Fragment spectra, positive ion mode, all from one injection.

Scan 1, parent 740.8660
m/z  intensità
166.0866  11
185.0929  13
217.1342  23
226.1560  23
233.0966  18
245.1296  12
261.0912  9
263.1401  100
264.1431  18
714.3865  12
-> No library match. No confident formula. Fragments with one fitting formula: 166.0866 C9H12NO2+. It comes off at 4.6 min.

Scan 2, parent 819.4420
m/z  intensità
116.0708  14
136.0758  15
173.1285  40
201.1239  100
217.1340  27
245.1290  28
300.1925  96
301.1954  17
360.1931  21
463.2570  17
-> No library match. No confident formula. Fragments with one fitting formula: 136.0758 C8H10NO+, 116.0708 C5H10NO2+. It comes off at 4.6 min.

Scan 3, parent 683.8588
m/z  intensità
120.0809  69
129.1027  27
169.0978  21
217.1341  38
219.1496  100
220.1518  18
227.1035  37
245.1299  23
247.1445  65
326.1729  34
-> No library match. No confident formula. Fragments with one fitting formula: 129.1027 C6H13N2O+. It comes off at 4.7 min.

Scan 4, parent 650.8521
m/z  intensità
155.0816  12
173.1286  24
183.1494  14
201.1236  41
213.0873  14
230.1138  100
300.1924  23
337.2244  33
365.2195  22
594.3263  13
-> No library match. No confident formula. It comes off at 4.7 min.

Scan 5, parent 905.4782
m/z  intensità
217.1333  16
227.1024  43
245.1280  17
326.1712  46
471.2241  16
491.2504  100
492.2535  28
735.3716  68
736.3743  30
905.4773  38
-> Likely CC(NC(=O)C(N)C(C)C)C(=O)N1CCCC1C(=O)NC(Cc1ccccc1)C(=O)N1CCCC1C(=O)NC(CCC(=O)O)C(=O)NC(C(=O)NC(Cc1ccccc1)C(=O)O)C(C)C or a close isomer (C46H64N8O11, [M+H]+). Class: Carboxylic acids and derivatives. It comes off at 4.8 min.
Peaks: 217.1333 C13H17N2O+; 245.1280 C14H17N2O2+; 905.4773 C46H65N8O11+ precursor
Structure candidates for C46H64N8O11 [M+H]+, most likely first: CC(NC(=O)C(N)C(C)C)C(=O)N1CCCC1C(=O)NC(Cc1ccccc1)C(=O)N1CCCC1C(=O)NC(CCC(=O)O)C(=O)NC(C(=O)NC(Cc1ccccc1)C(=O)O)C(C)C 0.78; something else 0.22

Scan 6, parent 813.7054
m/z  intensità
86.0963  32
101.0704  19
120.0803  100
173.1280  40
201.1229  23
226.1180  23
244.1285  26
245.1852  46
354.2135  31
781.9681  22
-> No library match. No confident formula. Fragments with one fitting formula: 101.0704 C4H9N2O+, 86.0963 C5H12N+. It comes off at 4.8 min.

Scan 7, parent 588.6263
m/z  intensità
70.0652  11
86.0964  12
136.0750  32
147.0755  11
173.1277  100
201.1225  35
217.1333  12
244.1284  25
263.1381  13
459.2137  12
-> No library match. No confident formula. Fragments with one fitting formula: 147.0755 C5H11N2O3+, 86.0964 C5H12N+, 70.0652 C4H8N+. It comes off at 4.8 min.

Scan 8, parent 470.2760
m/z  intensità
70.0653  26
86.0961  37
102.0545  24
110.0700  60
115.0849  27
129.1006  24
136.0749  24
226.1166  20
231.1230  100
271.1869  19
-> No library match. No confident formula. Fragments with one fitting formula: 102.0545 C4H8NO2+, 86.0961 C5H12N+, 70.0653 C4H8N+. It comes off at 4.9 min.

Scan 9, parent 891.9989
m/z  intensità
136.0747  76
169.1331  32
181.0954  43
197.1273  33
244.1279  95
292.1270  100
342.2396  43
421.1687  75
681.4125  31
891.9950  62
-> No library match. No confident formula. It comes off at 4.9 min.

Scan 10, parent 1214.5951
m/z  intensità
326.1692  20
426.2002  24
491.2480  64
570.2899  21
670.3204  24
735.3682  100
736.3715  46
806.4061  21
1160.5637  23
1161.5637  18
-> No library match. No confident formula. Precursor loses 3 H2O to 1160.5637. It comes off at 5.0 min.

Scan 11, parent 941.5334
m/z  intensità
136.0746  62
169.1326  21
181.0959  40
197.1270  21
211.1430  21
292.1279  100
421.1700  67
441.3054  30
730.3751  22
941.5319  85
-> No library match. No confident formula. It comes off at 5.0 min.

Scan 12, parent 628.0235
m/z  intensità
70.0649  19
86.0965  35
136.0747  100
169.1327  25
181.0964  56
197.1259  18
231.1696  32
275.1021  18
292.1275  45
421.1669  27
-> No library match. No confident formula. Fragments with one fitting formula: 86.0965 C5H12N+, 70.0649 C4H8N+. It comes off at 5.0 min.

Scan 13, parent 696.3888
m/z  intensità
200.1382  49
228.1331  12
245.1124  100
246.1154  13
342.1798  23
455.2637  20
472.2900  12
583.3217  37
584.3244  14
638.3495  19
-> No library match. No confident formula. It comes off at 5.1 min.

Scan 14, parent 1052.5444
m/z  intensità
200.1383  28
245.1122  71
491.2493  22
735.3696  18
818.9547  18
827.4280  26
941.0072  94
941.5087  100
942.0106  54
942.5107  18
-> [M+H]+ of C55H73N9O12; a weak lead is CC(NC(=O)C(NC(=O)C(N)Cc1ccccc1)C(C)C)C(=O)N1CCCC1C(=O)NC(Cc1ccccc1)C(=O)N1CCCC1C(=O)NC(CCC(=O)O)C(=O)NC(C(=O)NC(Cc1ccccc1)C(=O)O)C(C)C or something close to it. Class: Carboxylic acids and derivatives. This scan alone may not settle the call. It comes off at 5.1 min.
Peaks: 200.1383 C9H18N3O2+
Structure candidates for C55H73N9O12 [M+H]+, most likely first: CC(NC(=O)C(NC(=O)C(N)Cc1ccccc1)C(C)C)C(=O)N1CCCC1C(=O)NC(Cc1ccccc1)C(=O)N1CCCC1C(=O)NC(CCC(=O)O)C(=O)NC(C(=O)NC(Cc1ccccc1)C(=O)O)C(C)C 0.61; something else 0.39

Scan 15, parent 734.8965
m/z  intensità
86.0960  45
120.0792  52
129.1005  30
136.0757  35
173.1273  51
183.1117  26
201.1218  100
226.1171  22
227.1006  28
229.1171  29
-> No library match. No confident formula. Fragments with one fitting formula: 136.0757 C8H10NO+, 86.0960 C5H12N+. It comes off at 5.2 min.

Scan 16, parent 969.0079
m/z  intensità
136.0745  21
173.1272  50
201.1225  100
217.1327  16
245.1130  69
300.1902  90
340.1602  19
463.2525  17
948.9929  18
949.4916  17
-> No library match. No confident formula. It comes off at 5.2 min.

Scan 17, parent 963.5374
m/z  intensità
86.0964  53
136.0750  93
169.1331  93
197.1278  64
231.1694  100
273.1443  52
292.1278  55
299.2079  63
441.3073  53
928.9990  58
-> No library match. No confident formula. Fragments with one fitting formula: 86.0964 C5H12N+. It comes off at 5.3 min.

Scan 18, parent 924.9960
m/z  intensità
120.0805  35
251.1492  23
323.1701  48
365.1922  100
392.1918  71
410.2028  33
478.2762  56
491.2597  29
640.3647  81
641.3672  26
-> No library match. No confident formula. It comes off at 5.3 min.

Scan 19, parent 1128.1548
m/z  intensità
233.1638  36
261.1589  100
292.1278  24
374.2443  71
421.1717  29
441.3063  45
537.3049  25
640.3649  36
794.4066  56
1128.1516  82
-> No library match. No confident formula. It comes off at 5.4 min.

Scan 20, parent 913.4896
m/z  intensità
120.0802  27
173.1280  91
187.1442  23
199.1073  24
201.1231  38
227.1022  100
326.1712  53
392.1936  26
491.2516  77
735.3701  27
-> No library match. No confident formula. It comes off at 5.5 min.

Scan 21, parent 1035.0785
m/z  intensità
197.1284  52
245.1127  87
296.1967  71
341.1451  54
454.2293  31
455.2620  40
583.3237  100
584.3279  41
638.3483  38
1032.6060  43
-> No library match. No confident formula. It comes off at 5.6 min.

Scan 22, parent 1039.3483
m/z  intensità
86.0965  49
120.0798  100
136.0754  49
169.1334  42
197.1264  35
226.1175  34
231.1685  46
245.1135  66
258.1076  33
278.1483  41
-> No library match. No confident formula. Fragments with one fitting formula: 169.1334 C9H17N2O+, 86.0965 C5H12N+. It comes off at 5.9 min.

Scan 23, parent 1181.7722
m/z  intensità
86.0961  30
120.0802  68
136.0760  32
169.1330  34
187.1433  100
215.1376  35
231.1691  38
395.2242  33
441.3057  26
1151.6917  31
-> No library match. No confident formula. Fragments with one fitting formula: 136.0760 C8H10NO+, 86.0961 C5H12N+. It comes off at 6.0 min.

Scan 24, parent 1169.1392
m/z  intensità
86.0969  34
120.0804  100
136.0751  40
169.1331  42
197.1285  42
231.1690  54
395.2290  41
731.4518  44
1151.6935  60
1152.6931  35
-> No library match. No confident formula. Fragments with one fitting formula: 86.0969 C5H12N+. It comes off at 6.0 min.

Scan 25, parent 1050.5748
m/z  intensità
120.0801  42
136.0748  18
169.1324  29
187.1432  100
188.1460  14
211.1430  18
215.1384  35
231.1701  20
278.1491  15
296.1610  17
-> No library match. No confident formula. It comes off at 6.0 min.

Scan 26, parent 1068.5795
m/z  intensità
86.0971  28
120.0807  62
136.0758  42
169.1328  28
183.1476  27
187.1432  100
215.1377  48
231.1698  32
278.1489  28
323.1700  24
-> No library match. No confident formula. Fragments with one fitting formula: 136.0758 C8H10NO+, 86.0971 C5H12N+. It comes off at 6.0 min.

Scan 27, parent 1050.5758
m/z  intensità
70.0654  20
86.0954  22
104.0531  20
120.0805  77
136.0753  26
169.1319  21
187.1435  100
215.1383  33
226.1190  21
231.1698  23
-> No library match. No confident formula. Fragments with one fitting formula: 86.0954 C5H12N+, 70.0654 C4H8N+. It comes off at 6.0 min.

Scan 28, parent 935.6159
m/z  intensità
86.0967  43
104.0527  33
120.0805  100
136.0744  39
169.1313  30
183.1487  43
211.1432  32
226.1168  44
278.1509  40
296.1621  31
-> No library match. No confident formula. Fragments with one fitting formula: 86.0967 C5H12N+. It comes off at 6.1 min.

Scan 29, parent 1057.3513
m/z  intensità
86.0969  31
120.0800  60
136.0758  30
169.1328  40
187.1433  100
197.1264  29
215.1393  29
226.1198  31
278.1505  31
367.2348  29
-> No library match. No confident formula. Fragments with one fitting formula: 136.0758 C8H10NO+, 86.0969 C5H12N+. It comes off at 6.1 min.

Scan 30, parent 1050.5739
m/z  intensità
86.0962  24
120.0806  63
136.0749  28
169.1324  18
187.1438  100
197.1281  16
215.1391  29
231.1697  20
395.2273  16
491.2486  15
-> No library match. No confident formula. Fragments with one fitting formula: 86.0962 C5H12N+. It comes off at 6.1 min.

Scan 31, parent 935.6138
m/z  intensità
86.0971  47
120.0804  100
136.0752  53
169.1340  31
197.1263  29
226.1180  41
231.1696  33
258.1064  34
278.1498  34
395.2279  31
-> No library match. No confident formula. Fragments with one fitting formula: 169.1340 C9H17N2O+, 86.0971 C5H12N+. It comes off at 6.1 min.

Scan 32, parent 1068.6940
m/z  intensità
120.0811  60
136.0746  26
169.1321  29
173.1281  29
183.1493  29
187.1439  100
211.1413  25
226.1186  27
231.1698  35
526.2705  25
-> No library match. No confident formula. It comes off at 6.1 min.

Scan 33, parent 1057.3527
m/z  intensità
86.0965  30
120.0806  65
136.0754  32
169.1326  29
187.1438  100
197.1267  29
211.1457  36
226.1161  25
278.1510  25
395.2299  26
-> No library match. No confident formula. Fragments with one fitting formula: 86.0965 C5H12N+. It comes off at 6.2 min.

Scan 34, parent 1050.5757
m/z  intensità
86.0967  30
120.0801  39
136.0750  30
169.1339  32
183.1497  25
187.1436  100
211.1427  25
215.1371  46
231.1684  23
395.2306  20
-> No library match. No confident formula. Fragments with one fitting formula: 169.1339 C9H17N2O+, 86.0967 C5H12N+. It comes off at 6.5 min.

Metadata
Source given for the study: food metagenome
Instrument: maXis
Preparation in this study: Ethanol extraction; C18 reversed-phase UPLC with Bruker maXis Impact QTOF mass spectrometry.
Sample: extract: ethanol; material: food; method: C18 RP-UPLC, Bruker maXis Impact QTOF
Dataset: ONR - Human Diet - QTOF
Keywords: food
